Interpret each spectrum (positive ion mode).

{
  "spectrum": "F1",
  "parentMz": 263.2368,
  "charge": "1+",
  "peaks": [[55.055, 18, "C4H7+"], [57.071, 22, "C4H9+"], [60.045, 87], [67.055, 61, "C5H7+"], [69.070, 25, "C5H9+"], [71.086, 9, "C5H11+"], [79.055, 18, "C6H7+"], [81.070, 100, "C6H9+"], [83.086, 17, "C6H11+"], [91.055, 14, "C7H7+"], [93.070, 31, "C7H9+"], [95.086, 90, "C7H11+"], [96.089, 9], [97.065, 7, "C6H9O+"], [97.101, 12, "C7H13+"], [105.070, 17, "C8H9+"], [107.086, 28, "C8H11+"], [109.101, 61, "C8H13+"], [119.086, 20, "C9H11+"], [121.101, 73], [123.044, 8], [123.117, 25], [133.101, 22], [135.117, 27], [137.132, 8, "C10H17+"], [147.117, 17], [149.132, 39], [161.132, 15], [163.148, 10, "C12H19+"], [175.148, 8, "C13H19+ (C5H12O lost)"], [195.117, 8], [205.195, 36, "C15H25+ (C3H6O lost)"], [222.104, 11], [223.112, 14], [245.226, 18, "C18H29+ (H2O lost)"], [263.238, 23, "precursor"]]
}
Ion formula C18H31O+; adduct and structure open. Likely class: Fatty Acyls. (p = 1.00). RT = 9.1 min

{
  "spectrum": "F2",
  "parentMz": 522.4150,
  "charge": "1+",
  "peaks": [[55.055, 39, "C4H7+"], [58.066, 17], [60.045, 46], [67.055, 17, "C5H7+"], [69.071, 28, "C5H9+"], [70.066, 29], [74.097, 100], [81.070, 61, "C6H9+"], [83.086, 62, "C6H11+"], [93.070, 55, "C7H9+"], [95.086, 62, "C7H11+"], [105.070, 33, "C8H9+"], [107.086, 55, "C8H11+"], [109.101, 52, "C8H13+"], [119.086, 47, "C9H11+"], [121.101, 52], [123.117, 27], [131.086, 22], [133.101, 69], [135.117, 57], [145.101, 31], [147.117, 35], [149.132, 20], [159.117, 42], [161.132, 36], [173.132, 42], [175.148, 56, "C13H19+"], [177.164, 20, "C13H21+"], [187.148, 30, "C14H19+"], [191.179, 22, "C14H23+"], [199.148, 18, "C15H19+"], [201.164, 25, "C15H21+"], [205.159, 18, "C14H21O+"], [243.174, 23, "C17H23O+"], [411.298, 79, "C23H41NO5+•"], [507.431, 49]]
}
Ion formula probably C31H56NO5+. (p = 0.77). RT = 9.0 min

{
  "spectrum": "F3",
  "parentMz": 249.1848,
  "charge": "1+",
  "peaks": [[55.055, 4, "C4H7+"], [57.071, 2, "C4H9+"], [69.070, 11, "C5H9+"], [81.070, 4, "C6H9+"], [83.086, 5, "C6H11+"], [93.070, 5, "C7H9+"], [95.086, 10, "C7H11+"], [97.102, 3, "C7H13+"], [105.070, 5, "C8H9+"], [107.086, 9, "C8H11+"], [109.101, 7, "C8H13+"], [119.086, 10, "C9H11+"], [121.101, 6], [123.117, 3], [133.101, 10], [135.117, 5], [139.075, 5, "C8H11O2+"], [147.117, 14], [149.132, 3], [153.091, 8, "C9H13O2+ (C7H12 lost)"], [161.096, 3, "C11H13O+ (C5H12O lost)"], [161.132, 4], [165.091, 7, "C10H13O2+ (C6H12 lost)"], [167.085, 2], [167.106, 5, "C10H15O2+ (C6H10 lost)"], [175.112, 3, "C12H15O+ (C4H10O lost)"], [179.106, 5, "C11H15O2+ (C5H10 lost)"], [189.164, 9, "C14H21+ (C2H4O2 lost)"], [193.122, 6, "C12H17O2+ (C4H8 lost)"], [203.179, 13, "C15H23+ (CH2O2 lost)"], [204.182, 2], [207.137, 4, "C13H19O2+ (C3H6 lost)"], [209.132, 20], [210.136, 3], [231.174, 8, "C16H23O+ (H2O lost)"], [249.185, 100, "precursor"]]
}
Ion formula C16H25O2+; adduct and structure open. (p = 1.00). RT = 8.9 min

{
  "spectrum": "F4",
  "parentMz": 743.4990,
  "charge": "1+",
  "peaks": [[60.045, 4], [95.086, 2], [155.085, 4, "C12H11+"], [159.117, 6], [173.132, 4], [197.133, 4], [211.148, 13, "C16H19+"], [212.151, 3], [253.195, 100, "C19H25+"], [254.198, 23], [255.201, 2], [281.190, 7, "C20H25O+"], [313.216, 39, "C21H29O2+"], [314.219, 9]]
}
Ion C46H67N2O6+, likely [2M+H]+ of C23H33NO3; structure open. This ion alone may not settle the call. (p = 0.77). RT = 9.0 min

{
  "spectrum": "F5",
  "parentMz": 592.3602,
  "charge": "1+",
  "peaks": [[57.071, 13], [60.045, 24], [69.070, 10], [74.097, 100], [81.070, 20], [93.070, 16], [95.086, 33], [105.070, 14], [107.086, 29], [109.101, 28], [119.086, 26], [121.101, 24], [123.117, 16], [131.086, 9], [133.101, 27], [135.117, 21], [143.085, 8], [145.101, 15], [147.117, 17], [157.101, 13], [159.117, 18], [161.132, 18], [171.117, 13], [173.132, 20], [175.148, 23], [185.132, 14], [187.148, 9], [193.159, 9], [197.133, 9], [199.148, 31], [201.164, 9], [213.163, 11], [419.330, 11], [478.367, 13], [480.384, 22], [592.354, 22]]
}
Small ions: 143.085 C11H11+, 119.086 C9H11+, 109.101 C8H13+, 107.086 C8H11+, 105.070 C8H9+, 95.086 C7H11+, 93.070 C7H9+. RT = 9.0 min

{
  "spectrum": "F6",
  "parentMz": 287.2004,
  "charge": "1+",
  "peaks": [[69.070, 12, "C5H9+"], [81.070, 24, "C6H9+"], [85.065, 9, "C5H9O+"], [93.070, 12, "C7H9+"], [95.086, 25, "C7H11+"], [105.070, 12, "C8H9+"], [107.086, 23, "C8H11+"], [109.101, 21, "C8H13+"], [119.086, 15, "C9H11+"], [121.101, 13], [123.081, 8, "C8H11O+"], [123.117, 25], [131.086, 10], [133.101, 16], [135.117, 11], [137.096, 14, "C9H13O+"], [145.101, 15], [147.080, 15, "C10H11O+"], [147.117, 13], [149.096, 13, "C10H13O+"], [149.132, 8], [152.070, 100], [157.101, 9], [159.117, 14], [161.132, 9], [163.112, 9, "C11H15O+"], [171.117, 9], [173.132, 13], [185.132, 10], [189.127, 8, "C13H17O+ (C6H10O lost)"], [203.143, 28, "C14H19O+ (C5H8O lost)"], [227.179, 9, "C17H23+ (C2H4O2 lost)"], [241.195, 7, "C18H25+ (CH2O2 lost)"], [269.190, 11, "C19H25O+ (H2O lost)"], [271.206, 8], [287.201, 81, "precursor"]]
}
Ion formula C19H27O2+; adduct and structure open. (p = 0.99). RT = 9.1 min

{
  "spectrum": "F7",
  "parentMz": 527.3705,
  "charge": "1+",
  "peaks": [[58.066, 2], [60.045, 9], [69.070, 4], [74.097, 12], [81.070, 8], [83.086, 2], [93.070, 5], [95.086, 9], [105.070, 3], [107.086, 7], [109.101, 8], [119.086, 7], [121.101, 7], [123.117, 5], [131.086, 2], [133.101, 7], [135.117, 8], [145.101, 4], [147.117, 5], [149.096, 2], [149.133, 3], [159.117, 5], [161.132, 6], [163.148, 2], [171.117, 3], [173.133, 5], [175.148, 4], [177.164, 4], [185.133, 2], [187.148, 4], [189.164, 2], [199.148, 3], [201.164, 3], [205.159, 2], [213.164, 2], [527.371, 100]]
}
Small ions: 163.148 C12H19+, 149.096 C10H13O+, 119.086 C9H11+, 109.101 C8H13+, 107.086 C8H11+, 105.070 C8H9+, 95.086 C7H11+, 93.070 C7H9+, 81.070 C6H9+. RT = 9.0 min

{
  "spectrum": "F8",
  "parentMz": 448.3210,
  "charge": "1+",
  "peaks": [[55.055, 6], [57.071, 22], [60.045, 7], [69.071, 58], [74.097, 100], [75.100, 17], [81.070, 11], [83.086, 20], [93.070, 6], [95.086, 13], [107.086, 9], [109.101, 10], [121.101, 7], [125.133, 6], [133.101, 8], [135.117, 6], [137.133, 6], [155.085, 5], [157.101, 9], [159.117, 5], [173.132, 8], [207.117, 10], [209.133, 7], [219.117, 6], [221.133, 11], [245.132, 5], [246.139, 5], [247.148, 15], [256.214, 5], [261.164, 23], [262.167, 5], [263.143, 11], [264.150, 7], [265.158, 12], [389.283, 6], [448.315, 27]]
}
Small ions: 155.085 C12H11+, 137.133 C10H17+, 125.133 C9H17+, 109.101 C8H13+, 107.086 C8H11+, 95.086 C7H11+, 93.070 C7H9+, 83.086 C6H11+. RT = 9.1 min

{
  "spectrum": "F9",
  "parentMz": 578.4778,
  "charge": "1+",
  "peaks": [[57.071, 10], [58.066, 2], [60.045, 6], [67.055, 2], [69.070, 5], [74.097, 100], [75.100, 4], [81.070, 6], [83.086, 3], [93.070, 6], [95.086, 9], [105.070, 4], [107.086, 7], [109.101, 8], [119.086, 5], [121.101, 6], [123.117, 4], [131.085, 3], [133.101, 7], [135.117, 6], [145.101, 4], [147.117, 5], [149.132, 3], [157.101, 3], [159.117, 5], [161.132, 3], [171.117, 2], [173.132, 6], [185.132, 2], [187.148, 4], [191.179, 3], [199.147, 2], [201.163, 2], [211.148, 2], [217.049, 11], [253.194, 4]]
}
Tentative formulas, best first: C35H64NO5+ (83% of fragment height). Assuming C35H64NO5+: fragments: 119.086 C9H11+, 109.101 C8H13+, 107.086 C8H11+, 105.070 C8H9+, 95.086 C7H11+, 93.070 C7H9+, 81.070 C6H9+, 69.070 C5H9+, 57.071 C4H9+. RT = 9.0 min

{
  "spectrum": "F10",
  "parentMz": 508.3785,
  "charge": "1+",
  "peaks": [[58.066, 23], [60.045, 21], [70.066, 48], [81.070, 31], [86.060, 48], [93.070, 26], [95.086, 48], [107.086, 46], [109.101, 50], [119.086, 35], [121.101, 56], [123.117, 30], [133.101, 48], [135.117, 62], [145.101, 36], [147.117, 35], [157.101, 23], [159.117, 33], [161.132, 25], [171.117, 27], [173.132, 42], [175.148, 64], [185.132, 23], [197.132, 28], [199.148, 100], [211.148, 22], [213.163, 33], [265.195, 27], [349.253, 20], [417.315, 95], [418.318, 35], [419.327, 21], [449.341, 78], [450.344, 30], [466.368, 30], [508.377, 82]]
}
Tentative formulas, best first: C33H50NO3+ (91% of fragment height). The first would be C33H49NO3 as [M+H]+. Assuming C33H50NO3+: fragment formulas: 466.368 C31H48NO2+, 449.341 C31H45O2+, 417.315 C30H41O+, 349.253 C25H33O+, 265.195 C20H25+, 213.163 C16H21+, 211.148 C16H19+, 199.148 C15H19+, 197.132 C15H17+, 175.148 C13H19+, 119.086 C9H11+, 109.101 C8H13+, 107.086 C8H11+, 95.086 C7H11+, 93.070 C7H9+, 86.060 C4H8NO+, 81.070 C6H9+, 70.066 C4H8N+, 60.045 C2H6NO+, 58.066 C3H8N+. Losses from the precursor: C2H2O to 466.368, C3H9NO2 to 417.315. RT = 9.0 min

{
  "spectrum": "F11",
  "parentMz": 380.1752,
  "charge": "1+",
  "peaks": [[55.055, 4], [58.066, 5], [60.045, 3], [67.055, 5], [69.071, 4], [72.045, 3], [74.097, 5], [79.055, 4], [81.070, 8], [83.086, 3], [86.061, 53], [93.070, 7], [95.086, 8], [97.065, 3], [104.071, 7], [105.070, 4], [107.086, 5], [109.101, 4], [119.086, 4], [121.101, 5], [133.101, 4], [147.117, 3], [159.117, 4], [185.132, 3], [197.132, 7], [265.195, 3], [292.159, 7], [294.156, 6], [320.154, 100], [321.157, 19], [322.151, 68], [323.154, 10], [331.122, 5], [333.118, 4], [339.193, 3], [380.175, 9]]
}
Losses from the precursor: C2H4O2 to 320.154. Small ions: 107.086 C8H11+, 104.071 C4H10NO2+, 95.086 C7H11+, 93.070 C7H9+, 86.061 C4H8NO+, 81.070 C6H9+. RT = 8.9 min

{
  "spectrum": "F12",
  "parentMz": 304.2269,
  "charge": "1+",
  "peaks": [[55.055, 18, "C4H7+"], [57.071, 12, "C4H9+"], [60.045, 12, "C2H6NO+"], [67.055, 14, "C5H7+"], [69.071, 30, "C5H9+"], [81.070, 45, "C6H9+"], [83.086, 13, "C6H11+"], [85.065, 83, "C5H9O+"], [93.070, 30, "C7H9+"], [95.086, 48, "C7H11+"], [105.070, 18, "C8H9+"], [107.086, 38, "C8H11+"], [109.101, 51, "C8H13+"], [119.086, 28, "C9H11+"], [121.101, 43], [123.117, 31], [133.101, 29], [135.117, 23], [137.096, 14, "C9H13O+"], [145.101, 16], [147.117, 23], [149.132, 19], [159.117, 20], [161.133, 16], [163.148, 14, "C12H19+"], [169.102, 15], [173.133, 17], [209.133, 21, "C16H17+ (C3H13NO2 lost)"], [211.148, 14, "C16H19+ (C3H11NO2 lost)"], [251.179, 21, "C19H23+ (2 H2O + NH3 lost)"], [259.206, 18, "C18H27O+ (CH3NO lost)"], [263.179, 16], [269.190, 13, "C19H25O+ (H2O + NH3 lost)"], [272.173, 100], [273.177, 13], [287.199, 13]]
}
Ion formula probably C19H30NO2+. (p = 0.83). RT = 8.9 min

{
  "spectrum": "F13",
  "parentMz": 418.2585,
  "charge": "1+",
  "peaks": [[57.071, 11, "C4H9+"], [60.045, 7], [69.071, 7, "C5H9+"], [74.097, 100], [75.100, 4], [81.070, 9, "C6H9+"], [83.086, 5, "C6H11+"], [93.070, 5, "C7H9+"], [95.086, 11, "C7H11+"], [105.070, 4], [107.086, 7, "C8H11+"], [109.101, 8, "C8H13+"], [119.086, 6, "C9H11+"], [121.101, 8], [123.117, 4], [133.101, 6], [135.117, 8], [145.101, 4], [147.117, 4], [149.133, 5], [159.117, 6], [161.132, 4], [167.086, 3], [173.133, 5], [181.101, 5, "C14H13+"], [185.133, 4], [187.148, 3], [197.132, 7, "C15H17+"], [199.148, 5, "C15H19+"], [209.133, 4], [213.164, 4], [223.148, 9, "C17H19+"], [265.195, 7, "C20H25+"], [269.226, 7, "C20H29+"], [287.237, 8, "C20H31O+"], [346.274, 5, "C22H36NO2+ (C2O3 lost)"]]
}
Ion formula probably C24H36NO5+. (p = 0.69). RT = 9.0 min

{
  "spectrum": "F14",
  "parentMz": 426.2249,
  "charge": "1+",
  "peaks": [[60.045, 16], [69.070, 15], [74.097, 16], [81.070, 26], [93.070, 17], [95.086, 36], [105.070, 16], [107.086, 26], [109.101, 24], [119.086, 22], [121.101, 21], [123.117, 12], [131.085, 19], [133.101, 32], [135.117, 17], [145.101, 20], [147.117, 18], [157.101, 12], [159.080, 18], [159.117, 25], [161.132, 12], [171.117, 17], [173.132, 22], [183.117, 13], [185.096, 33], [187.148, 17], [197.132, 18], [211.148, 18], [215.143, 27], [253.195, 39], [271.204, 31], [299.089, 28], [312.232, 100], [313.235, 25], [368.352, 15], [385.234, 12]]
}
Tentative formulas, best first: C23H33NNaO5+ (95% of fragment height). Small ions: 159.080 C11H11O+, 119.086 C9H11+, 109.101 C8H13+, 107.086 C8H11+, 105.070 C8H9+, 95.086 C7H11+, 93.070 C7H9+, 81.070 C6H9+, 74.097 C4H12N+. RT = 9.0 min

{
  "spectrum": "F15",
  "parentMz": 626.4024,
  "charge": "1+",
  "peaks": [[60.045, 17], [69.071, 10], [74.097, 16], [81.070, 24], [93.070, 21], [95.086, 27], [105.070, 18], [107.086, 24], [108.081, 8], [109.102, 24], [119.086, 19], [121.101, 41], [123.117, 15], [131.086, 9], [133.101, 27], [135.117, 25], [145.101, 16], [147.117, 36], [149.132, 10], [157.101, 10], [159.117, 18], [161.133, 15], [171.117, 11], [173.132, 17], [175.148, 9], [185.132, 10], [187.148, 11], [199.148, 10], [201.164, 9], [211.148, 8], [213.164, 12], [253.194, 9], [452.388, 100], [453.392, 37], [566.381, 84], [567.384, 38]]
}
Tentative formulas, best first: C35H57NNaO7+ (87% of fragment height). Losses from the precursor: C2H4O2 to 566.381. Small ions: 119.086 C9H11+, 109.102 C8H13+, 108.081 C7H10N+, 107.086 C8H11+, 105.070 C8H9+, 95.086 C7H11+, 93.070 C7H9+, 81.070 C6H9+. RT = 9.0 min

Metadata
Source given for the study: environmental samples
MS platform: Q Exactive HF
Study design: Non-targeted LC-MS/MS profiling of the soil metabolome from a forest, sampled. The runs are soil samples with blanks and pooled QC; no treatment groups are defined.
Preparation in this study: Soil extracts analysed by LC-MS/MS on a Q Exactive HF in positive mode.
Material: forest soil
Setting: forest
Method: positive mode LC-MS/MS, Q Exactive HF
Data set: Tuebingen Forest Soil Meta-Metabolome
Keywords: Soil, Meta-Metabolome
